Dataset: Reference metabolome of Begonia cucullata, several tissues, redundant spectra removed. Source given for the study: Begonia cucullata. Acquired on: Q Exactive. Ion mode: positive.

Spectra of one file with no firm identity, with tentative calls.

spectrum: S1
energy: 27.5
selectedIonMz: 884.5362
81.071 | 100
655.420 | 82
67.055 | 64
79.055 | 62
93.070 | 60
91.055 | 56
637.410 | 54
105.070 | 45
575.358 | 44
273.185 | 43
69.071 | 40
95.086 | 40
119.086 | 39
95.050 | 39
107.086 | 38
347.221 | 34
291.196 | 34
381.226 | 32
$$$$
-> Ion C46H78NO15+, likely [M+NH4]+ of C46H74O15; structure open. (p = 0.74)

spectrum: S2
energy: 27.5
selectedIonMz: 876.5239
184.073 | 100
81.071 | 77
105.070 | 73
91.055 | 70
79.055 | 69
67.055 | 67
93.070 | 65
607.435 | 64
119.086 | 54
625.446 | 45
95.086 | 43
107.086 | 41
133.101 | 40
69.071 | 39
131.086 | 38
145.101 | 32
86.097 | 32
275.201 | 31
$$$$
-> Low-mass fragments fit 105.070 C8H9+, 91.055 C7H7+, 81.071 C6H9+.

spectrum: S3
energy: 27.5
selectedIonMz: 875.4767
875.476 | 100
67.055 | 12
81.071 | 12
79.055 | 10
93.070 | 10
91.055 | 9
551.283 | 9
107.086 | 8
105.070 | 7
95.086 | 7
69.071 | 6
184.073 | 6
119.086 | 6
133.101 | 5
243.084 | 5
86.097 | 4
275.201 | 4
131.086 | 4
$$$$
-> Low-mass fragments fit 93.070 C7H9+, 81.071 C6H9+, 79.055 C6H7+.

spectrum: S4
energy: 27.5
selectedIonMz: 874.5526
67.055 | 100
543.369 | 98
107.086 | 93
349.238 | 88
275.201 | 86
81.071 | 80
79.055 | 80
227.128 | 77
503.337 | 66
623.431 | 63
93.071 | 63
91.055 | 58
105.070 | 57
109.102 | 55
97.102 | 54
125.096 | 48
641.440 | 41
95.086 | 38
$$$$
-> Low-mass fragments fit 107.086 C8H11+, 93.071 C7H9+, 91.055 C7H7+.

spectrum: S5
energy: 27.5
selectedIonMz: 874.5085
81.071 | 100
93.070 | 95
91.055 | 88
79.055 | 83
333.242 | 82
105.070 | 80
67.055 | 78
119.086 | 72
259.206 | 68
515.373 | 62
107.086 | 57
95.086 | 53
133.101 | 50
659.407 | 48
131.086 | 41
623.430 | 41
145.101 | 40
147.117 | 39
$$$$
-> Low-mass fragments fit 93.070 C7H9+, 91.055 C7H7+, 81.071 C6H9+.

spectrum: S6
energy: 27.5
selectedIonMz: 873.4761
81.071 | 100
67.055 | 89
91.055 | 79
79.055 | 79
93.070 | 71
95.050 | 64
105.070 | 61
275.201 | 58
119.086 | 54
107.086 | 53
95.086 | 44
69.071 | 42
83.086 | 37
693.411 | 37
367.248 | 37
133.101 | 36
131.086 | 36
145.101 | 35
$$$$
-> Low-mass fragments fit 91.055 C7H7+, 81.071 C6H9+, 79.055 C6H7+.

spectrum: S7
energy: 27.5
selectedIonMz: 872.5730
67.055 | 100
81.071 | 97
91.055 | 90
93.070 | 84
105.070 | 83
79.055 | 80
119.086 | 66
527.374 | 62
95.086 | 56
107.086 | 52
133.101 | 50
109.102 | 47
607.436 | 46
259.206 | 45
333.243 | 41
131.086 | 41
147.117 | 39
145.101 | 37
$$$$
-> Low-mass fragments fit 105.070 C8H9+, 93.070 C7H9+, 91.055 C7H7+.

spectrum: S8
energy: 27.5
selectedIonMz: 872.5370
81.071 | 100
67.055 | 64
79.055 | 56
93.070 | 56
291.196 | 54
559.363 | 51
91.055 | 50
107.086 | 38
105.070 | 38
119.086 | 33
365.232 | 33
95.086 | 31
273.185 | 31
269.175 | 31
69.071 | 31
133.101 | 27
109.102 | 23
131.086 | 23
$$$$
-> Low-mass fragments fit 93.070 C7H9+, 81.071 C6H9+, 79.055 C6H7+.
